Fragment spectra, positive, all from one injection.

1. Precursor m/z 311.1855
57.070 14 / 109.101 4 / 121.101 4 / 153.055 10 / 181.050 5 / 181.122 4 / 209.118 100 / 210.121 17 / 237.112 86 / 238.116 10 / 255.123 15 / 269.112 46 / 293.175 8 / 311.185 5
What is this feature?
C17H27O5+; most likely C17H26O5 as [M+H]+. No structure assigned. A better scan would help confirm this. Elutes at 271 s.

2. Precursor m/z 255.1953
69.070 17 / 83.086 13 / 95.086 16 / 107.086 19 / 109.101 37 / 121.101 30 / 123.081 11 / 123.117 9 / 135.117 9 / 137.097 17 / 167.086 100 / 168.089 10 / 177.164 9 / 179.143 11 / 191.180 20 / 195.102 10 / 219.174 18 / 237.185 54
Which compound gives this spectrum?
Fragment formulas: 237.185 C15H25O2+, 109.101 C8H13+. C15H27O3+; most likely C15H26O3 as [M+H]+. No structure assigned. Elutes at 271 s.

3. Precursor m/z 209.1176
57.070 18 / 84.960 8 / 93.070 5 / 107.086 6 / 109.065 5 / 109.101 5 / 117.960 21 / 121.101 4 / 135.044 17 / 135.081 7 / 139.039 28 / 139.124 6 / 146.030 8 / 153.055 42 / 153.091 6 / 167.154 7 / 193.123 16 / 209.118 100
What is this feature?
Peaks explained: 153.091 C9H13O2+, 153.055 C8H9O3+, 139.039 C7H7O3+, 135.081 C9H11O+, 135.044 C8H7O2+, 57.070 C4H9+. C12H17O3+; most likely C12H16O3 as [M+H]+. No structure assigned. Elutes at 272 s.

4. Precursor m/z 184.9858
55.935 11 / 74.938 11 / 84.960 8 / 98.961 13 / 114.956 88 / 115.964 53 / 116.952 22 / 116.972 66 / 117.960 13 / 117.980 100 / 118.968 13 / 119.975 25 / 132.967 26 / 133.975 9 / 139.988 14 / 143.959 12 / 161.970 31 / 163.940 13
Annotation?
Reads as inorganic or metal-containing ion. Elutes at 275 s.

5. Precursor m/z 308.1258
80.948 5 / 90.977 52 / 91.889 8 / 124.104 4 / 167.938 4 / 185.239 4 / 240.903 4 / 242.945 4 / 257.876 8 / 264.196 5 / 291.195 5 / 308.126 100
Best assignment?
Ion formula C17H19NNaO3+; adduct and structure open. This ion alone may not settle the call. Elutes at 277 s.

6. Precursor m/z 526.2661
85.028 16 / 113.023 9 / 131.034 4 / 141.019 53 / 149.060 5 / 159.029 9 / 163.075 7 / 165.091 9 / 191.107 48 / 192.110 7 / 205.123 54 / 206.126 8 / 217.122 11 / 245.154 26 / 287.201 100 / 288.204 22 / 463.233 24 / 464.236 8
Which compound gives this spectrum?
Fragments: 463.233 C25H35O8+, 287.201 C19H27O2+, 245.154 C16H21O2+, 205.123 C13H17O2+, 191.107 C12H15O2+, 141.019 C6H5O4+. C26H40NO10+; most likely C26H36O10 as [M+NH4]+. No structure assigned. Class: Prenol lipids. Elutes at 277 s.

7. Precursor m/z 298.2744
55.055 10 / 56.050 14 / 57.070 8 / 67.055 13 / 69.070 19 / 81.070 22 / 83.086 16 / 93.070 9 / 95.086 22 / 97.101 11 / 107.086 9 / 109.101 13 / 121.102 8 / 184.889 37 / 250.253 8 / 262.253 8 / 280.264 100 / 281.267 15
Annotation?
Fragments: 280.264 C18H34NO+, 81.070 C6H9+. C18H36NO2+; most likely C18H35NO2 as [M+H]+. No structure assigned. Elutes at 278 s.
Ranked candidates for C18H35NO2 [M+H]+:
  2-amino-1-hydroxyoctadec-11-en-3-one, CCCCCCC=CCCCCCCCC(=O)C(N)CO: 14%
  not listed: 86%

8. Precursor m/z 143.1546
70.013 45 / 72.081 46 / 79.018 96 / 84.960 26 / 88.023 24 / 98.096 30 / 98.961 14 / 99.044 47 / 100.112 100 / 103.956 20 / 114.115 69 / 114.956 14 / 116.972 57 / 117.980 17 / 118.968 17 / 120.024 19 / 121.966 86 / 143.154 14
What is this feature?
Peaks explained: 100.112 C6H14N+, 98.096 C6H12N+, 72.081 C4H10N+. C8H19N2+; most likely C8H18N2 as [M+H]+. No structure assigned. Some main peaks are unassigned, so the spectrum may be mixed. Elutes at 278 s.

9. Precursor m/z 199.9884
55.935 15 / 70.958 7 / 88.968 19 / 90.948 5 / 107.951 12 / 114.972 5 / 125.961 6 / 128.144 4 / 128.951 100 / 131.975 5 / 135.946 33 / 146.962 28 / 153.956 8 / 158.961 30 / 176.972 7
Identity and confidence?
Reads as inorganic or metal-containing ion. Elutes at 280 s.

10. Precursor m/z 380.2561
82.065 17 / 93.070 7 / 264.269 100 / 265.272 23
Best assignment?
Fragments: 93.070 C7H9+, 82.065 C5H8N+. Likely the lipid SPBP 18:1;O2 (C18H38NO5P, [M+H]+). Some main peaks are unassigned, so the spectrum may be mixed. Elutes at 281 s.

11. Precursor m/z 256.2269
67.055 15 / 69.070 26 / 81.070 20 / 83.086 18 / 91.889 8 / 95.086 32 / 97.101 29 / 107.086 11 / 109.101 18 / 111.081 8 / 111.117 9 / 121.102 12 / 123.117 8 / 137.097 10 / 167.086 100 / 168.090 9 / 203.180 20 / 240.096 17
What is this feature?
Best ion formula, uncertain: C15H30NO2+. A better scan would help confirm this. Elutes at 283 s.

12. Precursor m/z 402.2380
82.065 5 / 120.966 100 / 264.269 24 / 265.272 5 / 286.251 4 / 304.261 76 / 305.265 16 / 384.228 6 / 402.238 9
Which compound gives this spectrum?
Fragment formulas: 384.228 C18H36NNaO4P+, 304.261 C18H35NNaO+, 82.065 C5H8N+. Ion formula C18H38NNaO5P+; adduct and structure open. Elutes at 283 s.

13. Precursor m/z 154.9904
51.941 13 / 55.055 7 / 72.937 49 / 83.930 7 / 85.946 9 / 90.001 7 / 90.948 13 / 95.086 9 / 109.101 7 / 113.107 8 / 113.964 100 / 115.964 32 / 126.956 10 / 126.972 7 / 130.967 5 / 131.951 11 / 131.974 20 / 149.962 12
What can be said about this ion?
Reads as inorganic or metal-containing ion. Elutes at 284 s.

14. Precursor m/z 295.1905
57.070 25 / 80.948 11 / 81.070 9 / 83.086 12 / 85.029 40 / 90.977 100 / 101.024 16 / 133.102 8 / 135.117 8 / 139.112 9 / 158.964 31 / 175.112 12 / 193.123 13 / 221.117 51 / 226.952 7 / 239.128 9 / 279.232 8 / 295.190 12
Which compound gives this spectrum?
Assigned ions: 221.117 C13H17O3+, 193.123 C12H17O2+, 101.024 C4H5O3+, 85.029 C4H5O2+, 83.086 C6H11+, 57.070 C4H9+. Best ion formula, uncertain: C17H27O4+. Elutes at 284 s.

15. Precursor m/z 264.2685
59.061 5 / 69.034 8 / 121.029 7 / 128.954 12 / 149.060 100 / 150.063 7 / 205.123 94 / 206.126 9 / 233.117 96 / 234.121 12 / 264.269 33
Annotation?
Ion formula C18H34N+; adduct and structure open. A better scan would help confirm this. Some main peaks are unassigned, so the spectrum may be mixed. Elutes at 284 s.

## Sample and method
Sample origin: Homo sapiens
MS platform: Q Exactive
Study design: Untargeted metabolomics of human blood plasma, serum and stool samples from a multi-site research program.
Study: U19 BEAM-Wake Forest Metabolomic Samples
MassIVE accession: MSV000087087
